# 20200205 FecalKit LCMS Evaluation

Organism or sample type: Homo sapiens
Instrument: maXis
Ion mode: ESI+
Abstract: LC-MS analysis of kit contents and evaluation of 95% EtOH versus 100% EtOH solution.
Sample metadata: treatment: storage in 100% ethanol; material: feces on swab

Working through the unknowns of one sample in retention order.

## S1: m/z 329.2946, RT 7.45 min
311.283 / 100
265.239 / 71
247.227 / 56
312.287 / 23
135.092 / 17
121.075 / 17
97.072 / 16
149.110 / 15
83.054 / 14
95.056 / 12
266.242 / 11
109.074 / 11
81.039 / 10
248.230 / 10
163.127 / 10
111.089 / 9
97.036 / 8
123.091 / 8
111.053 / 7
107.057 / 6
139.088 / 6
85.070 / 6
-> Losses from the precursor: H2O to 311.283. Low-mass fragments fit 123.091 C7H11N2+, 121.075 C7H9N2+.

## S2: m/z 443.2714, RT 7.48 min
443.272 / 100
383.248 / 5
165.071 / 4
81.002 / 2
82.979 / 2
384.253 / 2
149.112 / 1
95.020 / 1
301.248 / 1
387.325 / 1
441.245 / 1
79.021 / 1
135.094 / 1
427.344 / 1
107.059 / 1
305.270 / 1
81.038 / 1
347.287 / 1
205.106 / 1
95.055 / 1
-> Ion formula probably C29H35N2O2+.

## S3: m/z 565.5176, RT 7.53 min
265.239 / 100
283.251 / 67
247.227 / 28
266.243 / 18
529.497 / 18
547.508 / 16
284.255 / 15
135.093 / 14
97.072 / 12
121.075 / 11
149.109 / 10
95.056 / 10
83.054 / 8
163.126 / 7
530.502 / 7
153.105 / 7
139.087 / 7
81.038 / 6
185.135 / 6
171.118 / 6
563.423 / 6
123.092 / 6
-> Low-mass fragments fit 139.087 C7H11N2O+, 123.092 C7H11N2+.

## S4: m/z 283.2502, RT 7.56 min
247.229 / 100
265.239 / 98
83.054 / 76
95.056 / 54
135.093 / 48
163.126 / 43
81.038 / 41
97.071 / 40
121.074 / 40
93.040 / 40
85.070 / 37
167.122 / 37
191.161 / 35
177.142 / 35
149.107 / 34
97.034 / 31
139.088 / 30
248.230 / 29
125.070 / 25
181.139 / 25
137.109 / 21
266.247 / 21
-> Losses from the precursor: H2O to 265.239, 2 H2O to 247.229.

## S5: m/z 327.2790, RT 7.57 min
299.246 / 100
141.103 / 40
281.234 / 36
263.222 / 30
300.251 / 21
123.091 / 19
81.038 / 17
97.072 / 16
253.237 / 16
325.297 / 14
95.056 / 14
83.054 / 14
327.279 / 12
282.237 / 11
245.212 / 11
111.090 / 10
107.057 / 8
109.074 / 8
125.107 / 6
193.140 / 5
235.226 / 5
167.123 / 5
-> Losses from the precursor: C2H4 to 299.246, C2H6O to 281.234. Low-mass fragments fit 125.107 C7H13N2+, 123.091 C7H11N2+.

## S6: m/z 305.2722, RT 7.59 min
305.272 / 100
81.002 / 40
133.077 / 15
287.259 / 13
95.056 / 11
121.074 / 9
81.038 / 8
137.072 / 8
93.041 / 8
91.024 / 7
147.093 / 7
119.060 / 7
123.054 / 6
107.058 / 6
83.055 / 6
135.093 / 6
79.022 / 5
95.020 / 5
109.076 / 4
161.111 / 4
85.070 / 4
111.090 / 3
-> Losses from the precursor: H2O to 287.259.

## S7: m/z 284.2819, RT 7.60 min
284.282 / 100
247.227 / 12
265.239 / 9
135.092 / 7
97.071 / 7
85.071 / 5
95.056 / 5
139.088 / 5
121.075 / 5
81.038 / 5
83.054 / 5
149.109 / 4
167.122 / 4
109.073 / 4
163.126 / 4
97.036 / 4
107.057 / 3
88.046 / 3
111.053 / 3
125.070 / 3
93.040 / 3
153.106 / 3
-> No confident match or formula.

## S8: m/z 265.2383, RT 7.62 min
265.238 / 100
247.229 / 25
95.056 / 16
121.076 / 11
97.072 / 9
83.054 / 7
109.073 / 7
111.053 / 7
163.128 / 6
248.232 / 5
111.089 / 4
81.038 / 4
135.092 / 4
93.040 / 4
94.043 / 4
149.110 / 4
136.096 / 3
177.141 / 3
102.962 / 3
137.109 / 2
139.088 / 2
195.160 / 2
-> Low-mass fragments fit 135.092 C8H11N2+, 121.076 C7H9N2+.

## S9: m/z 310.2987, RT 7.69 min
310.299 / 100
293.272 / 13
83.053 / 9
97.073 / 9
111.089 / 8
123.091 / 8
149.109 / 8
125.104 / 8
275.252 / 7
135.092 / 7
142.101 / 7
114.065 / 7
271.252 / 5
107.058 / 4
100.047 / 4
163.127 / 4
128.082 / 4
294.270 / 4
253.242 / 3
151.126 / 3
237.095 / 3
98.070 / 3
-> Losses from the precursor: NH3 to 293.272.

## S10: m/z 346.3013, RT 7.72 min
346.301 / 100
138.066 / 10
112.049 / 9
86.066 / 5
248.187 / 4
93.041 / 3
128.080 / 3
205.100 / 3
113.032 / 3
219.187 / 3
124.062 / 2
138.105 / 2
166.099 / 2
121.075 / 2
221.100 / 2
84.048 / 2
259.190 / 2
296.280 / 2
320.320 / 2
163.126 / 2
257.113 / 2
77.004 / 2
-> Low-mass fragments fit 138.066 C6H8N3O+, 121.075 C7H9N2+.

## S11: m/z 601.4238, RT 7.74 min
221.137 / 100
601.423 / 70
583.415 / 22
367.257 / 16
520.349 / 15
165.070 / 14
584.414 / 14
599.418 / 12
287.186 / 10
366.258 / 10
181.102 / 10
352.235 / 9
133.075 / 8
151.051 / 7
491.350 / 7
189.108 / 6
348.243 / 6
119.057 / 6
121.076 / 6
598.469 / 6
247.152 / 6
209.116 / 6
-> Low-mass fragments fit 133.075 C8H9N2+, 121.076 C7H9N2+.

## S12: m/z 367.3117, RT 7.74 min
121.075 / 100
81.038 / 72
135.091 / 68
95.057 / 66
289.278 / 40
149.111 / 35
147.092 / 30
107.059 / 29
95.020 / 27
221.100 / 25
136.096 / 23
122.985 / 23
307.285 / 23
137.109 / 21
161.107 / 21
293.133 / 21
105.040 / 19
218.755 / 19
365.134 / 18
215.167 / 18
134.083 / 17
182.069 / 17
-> Low-mass fragments fit 161.107 C10H13N2+, 147.092 C9H11N2+, 135.091 C8H11N2+.

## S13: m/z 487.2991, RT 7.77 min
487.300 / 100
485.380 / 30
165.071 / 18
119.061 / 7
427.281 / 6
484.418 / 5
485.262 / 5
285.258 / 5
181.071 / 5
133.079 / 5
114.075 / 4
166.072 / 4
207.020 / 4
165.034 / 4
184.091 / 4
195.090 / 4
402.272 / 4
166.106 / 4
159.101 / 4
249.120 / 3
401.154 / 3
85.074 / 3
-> Low-mass fragments fit 165.071 C13H9+, 119.061 C7H7N2+.

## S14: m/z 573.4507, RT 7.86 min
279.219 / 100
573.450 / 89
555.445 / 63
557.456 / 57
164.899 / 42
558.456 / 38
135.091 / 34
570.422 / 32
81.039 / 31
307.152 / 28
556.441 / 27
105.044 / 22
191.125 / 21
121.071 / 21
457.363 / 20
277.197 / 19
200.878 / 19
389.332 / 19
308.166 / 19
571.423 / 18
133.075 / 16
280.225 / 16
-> Ion formula probably C36H61O5+. This scan alone may not settle the call. Much of the strong signal is not assigned to this ion.

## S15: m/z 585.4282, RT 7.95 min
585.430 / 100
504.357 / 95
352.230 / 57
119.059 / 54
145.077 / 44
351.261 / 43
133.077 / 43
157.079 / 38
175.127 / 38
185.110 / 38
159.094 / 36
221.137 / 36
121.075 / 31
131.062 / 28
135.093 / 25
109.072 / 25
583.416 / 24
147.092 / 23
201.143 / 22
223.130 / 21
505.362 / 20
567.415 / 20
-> Losses from the precursor: H2O to 567.415. Low-mass fragments fit 147.092 C9H11N2+.

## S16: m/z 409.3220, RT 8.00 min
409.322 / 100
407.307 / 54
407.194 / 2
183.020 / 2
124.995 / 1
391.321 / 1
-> Formula candidates: C27H41N2O+ 0.09.

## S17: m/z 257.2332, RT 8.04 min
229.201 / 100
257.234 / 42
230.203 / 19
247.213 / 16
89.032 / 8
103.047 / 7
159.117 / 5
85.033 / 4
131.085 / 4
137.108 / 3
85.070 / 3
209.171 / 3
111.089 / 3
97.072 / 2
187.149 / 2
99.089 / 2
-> Losses from the precursor: C2H4 to 229.201.

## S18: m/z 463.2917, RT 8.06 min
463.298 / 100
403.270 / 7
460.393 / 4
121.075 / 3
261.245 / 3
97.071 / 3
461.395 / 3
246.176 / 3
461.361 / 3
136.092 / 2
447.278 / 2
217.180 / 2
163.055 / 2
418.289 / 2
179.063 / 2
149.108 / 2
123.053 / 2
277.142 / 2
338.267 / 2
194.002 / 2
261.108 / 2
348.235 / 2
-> Losses from the precursor: C2H4O2 to 403.270. Low-mass fragments fit 149.108 C9H13N2+, 121.075 C7H9N2+.

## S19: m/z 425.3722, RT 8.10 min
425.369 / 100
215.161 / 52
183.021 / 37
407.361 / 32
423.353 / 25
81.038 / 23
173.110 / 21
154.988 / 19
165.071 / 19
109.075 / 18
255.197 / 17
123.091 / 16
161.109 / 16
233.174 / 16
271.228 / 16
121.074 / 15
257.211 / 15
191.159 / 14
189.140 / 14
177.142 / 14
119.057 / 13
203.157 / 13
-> Losses from the precursor: H2O to 407.361. Low-mass fragments fit 123.091 C7H11N2+.

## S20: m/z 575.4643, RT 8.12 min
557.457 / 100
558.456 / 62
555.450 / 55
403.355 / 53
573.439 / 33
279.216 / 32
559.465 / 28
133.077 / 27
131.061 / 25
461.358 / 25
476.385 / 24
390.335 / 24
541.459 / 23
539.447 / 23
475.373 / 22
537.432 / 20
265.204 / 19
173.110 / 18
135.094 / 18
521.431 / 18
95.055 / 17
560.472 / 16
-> Losses from the precursor: 3 H2O to 521.431.

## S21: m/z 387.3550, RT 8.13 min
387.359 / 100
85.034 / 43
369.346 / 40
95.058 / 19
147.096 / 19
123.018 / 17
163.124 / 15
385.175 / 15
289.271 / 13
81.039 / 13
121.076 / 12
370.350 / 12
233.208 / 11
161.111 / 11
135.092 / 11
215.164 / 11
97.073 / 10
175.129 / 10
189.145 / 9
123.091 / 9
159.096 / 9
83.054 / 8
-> Low-mass fragments fit 135.092 C8H11N2+, 123.091 C7H11N2+, 121.076 C7H9N2+.

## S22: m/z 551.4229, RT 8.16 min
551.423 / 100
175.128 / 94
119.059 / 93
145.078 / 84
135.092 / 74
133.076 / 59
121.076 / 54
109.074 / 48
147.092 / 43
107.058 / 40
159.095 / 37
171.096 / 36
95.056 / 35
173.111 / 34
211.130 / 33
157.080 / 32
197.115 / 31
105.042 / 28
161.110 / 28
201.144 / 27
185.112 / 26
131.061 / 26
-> Low-mass fragments fit 135.092 C8H11N2+, 133.076 C8H9N2+, 131.061 C8H7N2+, 121.076 C7H9N2+.
